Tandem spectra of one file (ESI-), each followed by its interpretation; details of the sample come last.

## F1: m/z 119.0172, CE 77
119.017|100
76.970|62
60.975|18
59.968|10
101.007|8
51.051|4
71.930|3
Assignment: Ion formula probably C4H7O2S-. Estimated probability 0.51. The spectrum may be mixed. RT 64 s.
Peaks:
119.017 = C4H7O2S- precursor
101.007 = C4H5OS- (H2O lost)
76.970 = CHO2S- (C3H6 lost)
60.975 = CHOS- (C3H6O lost)

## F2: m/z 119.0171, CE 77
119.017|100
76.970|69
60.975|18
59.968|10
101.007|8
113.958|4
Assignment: Ion formula probably C4H7O2S-. Estimated probability 0.51. RT 68 s.
Peaks:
119.017 = C4H7O2S- precursor
101.007 = C4H5OS- (H2O lost)
76.970 = CHO2S- (C3H6 lost)
60.975 = CHOS- (C3H6O lost)

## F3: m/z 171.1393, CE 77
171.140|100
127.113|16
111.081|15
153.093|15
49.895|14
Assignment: C10H19O2-; most likely C10H20O2 as [M-H]-. No structure assigned. Estimated probability 0.83. RT 65 s.
Peaks:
171.140 = C10H19O2- precursor
127.113 = C8H15O- (C2H4O lost)
111.081 = C7H11O- (C3H8O lost)
Chance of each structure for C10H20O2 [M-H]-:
2-ethyl-2,5-dimethylhexanoic acid, CCC(C)(CCC(C)C)C(=O)O (37%)
2-ethyl-4,4-dimethylhexanoic acid, CCC(CC(C)(C)CC)C(=O)O (12%)
not listed (51%)

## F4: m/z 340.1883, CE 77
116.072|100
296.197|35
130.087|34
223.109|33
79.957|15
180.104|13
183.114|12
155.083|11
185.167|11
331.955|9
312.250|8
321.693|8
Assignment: No confident match or formula. RT 69 s.

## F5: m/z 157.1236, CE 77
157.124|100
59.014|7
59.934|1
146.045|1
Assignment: C9H17O2-; most likely C9H18O2 as [M-H]-. No structure assigned. Estimated probability 0.85. RT 63 s.
Peaks:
157.124 = C9H17O2- precursor
59.014 = C2H3O2- (C7H14 lost)
Chance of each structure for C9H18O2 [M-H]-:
Heptyl acetate, CCCCCCCOC(C)=O (32%)
not listed (68%)

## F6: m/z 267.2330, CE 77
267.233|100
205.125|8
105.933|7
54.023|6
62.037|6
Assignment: Ion formula probably C17H31O2-. May be an in-source fragment. RT 67 s.

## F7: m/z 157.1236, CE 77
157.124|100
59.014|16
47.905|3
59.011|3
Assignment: The ion is C9H17O2-. This scan alone may not settle the call. Estimated probability 0.97. RT 66 s.
Peaks:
157.124 = C9H17O2- precursor
59.014 = C2H3O2- (C7H14 lost)
Chance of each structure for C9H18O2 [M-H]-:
Heptyl acetate, CCCCCCCOC(C)=O (29%)
not listed (71%)

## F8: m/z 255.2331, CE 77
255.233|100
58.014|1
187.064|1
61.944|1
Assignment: The ion is C16H31O2-. May be an in-source fragment. RT 64 s.

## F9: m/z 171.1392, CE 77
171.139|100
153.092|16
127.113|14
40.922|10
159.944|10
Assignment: C10H19O2-; most likely C10H20O2 as [M-H]-. No structure assigned. RT 61 s.

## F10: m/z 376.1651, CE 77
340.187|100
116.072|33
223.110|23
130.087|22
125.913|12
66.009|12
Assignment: Ion formula probably C16H27ClN3O5-. Estimated probability 0.67. RT 62 s.
Peaks:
340.187 = C16H26N3O5- (HCl lost)
223.110 = C10H20ClO3- (C6H7N3O2 lost)
130.087 = C6H12NO2-
116.072 = C5H10NO2-
Chance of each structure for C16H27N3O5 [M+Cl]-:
CCC(C)C(NC(=O)C1CCC(=O)N1)C(=O)NC(C(=O)O)C(C)C (in silico) (10%)
CC(C)CC(NC(=O)C1CCC(=O)N1)C(=O)NC(C(=O)O)C(C)C (in silico) (3%)
not listed (87%)

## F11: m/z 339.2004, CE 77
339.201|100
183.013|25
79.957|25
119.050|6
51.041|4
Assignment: Reads as calcium adduct ion (CaC13H35N2O3S-). Estimated probability 0.50. RT 69 s.

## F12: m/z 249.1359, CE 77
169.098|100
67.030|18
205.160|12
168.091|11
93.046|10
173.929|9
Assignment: [M-H]- of C12H18N4O2; a weak lead is Cyclo(histidyl-leucyl), CC(C)CC1NC(=O)C(Cc2cnc[nH]2)NC1=O or something close to it. Estimated probability 0.64. RT 69 s.
Peaks:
169.098 = C8H13N2O2- (C4H4N2 lost)
168.091 = C8H12N2O2-•
93.046 = C5H5N2- (C7H12N2O2 lost)
67.030 = C3H3N2- (C9H14N2O2 lost)
Chance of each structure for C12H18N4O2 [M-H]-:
Cyclo(histidyl-leucyl), CC(C)CC1NC(=O)C(Cc2cnc[nH]2)NC1=O (64%)
not listed (36%)

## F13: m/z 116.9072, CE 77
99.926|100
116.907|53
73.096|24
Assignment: The ion is CCl3-. This scan alone may not settle the call. RT 62 s.

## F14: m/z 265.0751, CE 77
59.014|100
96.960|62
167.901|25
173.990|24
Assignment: Ion formula probably C10H17O6S-. Estimated probability 0.71. RT 63 s.
Peaks:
96.960 = HO4S- (C10H16O2 lost)
59.014 = C2H3O2-

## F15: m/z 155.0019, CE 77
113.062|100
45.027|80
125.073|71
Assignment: Ion formula probably C3H7O5S-. This scan alone may not settle the call. RT 59 s.

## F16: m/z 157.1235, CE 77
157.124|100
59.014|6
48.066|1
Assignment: C9H17O2-; most likely C9H18O2 as [M-H]-. No structure assigned. This scan alone may not settle the call. Estimated probability 0.76. RT 60 s.
Peaks:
157.124 = C9H17O2- precursor
59.014 = C2H3O2- (C7H14 lost)
Chance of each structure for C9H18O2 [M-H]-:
Heptyl acetate, CCCCCCCOC(C)=O (26%)
not listed (74%)

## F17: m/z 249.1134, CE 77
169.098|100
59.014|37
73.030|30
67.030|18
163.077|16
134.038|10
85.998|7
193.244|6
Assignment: Ion formula probably C14H17O4-. Much of the strong signal is not assigned to this ion. The spectrum may be mixed. RT 65 s.

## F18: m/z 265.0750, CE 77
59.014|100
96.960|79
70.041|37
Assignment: The ion is C10H17O6S-. This scan alone may not settle the call. Estimated probability 0.92. RT 59 s.
Peaks:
96.960 = HO4S- (C10H16O2 lost)
59.014 = C2H3O2-

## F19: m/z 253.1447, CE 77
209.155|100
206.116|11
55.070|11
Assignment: C14H21O4-; most likely C14H22O4 as [M-H]-. No structure assigned. Estimated probability 0.85. The spectrum may be mixed. RT 62 s.
Peaks:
209.155 = C13H21O2- (CO2 lost)
Chance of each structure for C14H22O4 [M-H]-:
C=C1C(=O)OC(CCCCCCCC)C1C(=O)O (37%)
4-methyl-2-octyl-5-oxo-2H-furan-3-carboxylic acid, CCCCCCCCC1OC(=O)C(C)=C1C(=O)O (4%)
not listed (59%)

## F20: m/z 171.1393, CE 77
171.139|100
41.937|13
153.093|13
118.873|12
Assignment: Ion formula probably C10H19O2-. The spectrum may be mixed. RT 68 s.

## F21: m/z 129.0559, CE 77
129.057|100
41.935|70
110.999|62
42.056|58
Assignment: Ion formula probably C6H9O3-. RT 63 s.

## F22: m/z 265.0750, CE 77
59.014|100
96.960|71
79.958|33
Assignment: The ion is C10H17O6S-. This scan alone may not settle the call. Estimated probability 0.96. RT 67 s.
Peaks:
96.960 = HO4S- (C10H16O2 lost)
59.014 = C2H3O2-

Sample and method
Sample origin: Escherichia coli
Mass spectrometer: Thermo Orbitrap Exploris 240
Preparation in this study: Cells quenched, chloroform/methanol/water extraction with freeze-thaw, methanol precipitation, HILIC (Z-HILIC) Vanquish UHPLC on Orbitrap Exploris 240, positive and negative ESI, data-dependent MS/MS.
Sample: strain: clinical isolate; dose: 4x MIC; time: 4 h; material: bacterial cell pellet
Study: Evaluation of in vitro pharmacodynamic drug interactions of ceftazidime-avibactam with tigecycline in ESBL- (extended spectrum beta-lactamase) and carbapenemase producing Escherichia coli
